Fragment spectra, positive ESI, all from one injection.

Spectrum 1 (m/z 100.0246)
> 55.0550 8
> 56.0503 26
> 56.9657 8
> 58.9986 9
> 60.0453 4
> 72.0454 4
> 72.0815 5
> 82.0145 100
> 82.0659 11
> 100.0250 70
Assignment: Losses from the precursor: H2O to 82.0145. Observed at 67 s.

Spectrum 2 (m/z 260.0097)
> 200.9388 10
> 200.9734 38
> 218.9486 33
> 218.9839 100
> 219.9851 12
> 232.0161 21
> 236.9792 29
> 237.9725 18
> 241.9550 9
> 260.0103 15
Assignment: Likely inorganic or metal-containing ion. (p = 0.80). Observed at 67 s.

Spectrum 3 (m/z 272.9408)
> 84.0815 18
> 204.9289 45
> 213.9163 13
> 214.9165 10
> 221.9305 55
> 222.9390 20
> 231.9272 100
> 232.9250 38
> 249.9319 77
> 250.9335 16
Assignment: Likely inorganic or metal-containing ion. (p = 0.80). Observed at 67 s.

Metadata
Source given for the study: cereal vinegar sediment (food)
Instrument: Q Exactive HF-X
Extract: 80% methanol
Method: positive mode, HSS T3, Q Exactive HF-X
Material: cereal vinegar sediment
Title: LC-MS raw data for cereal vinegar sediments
Tags: cereal vinegar sediment, LC-MS
Repository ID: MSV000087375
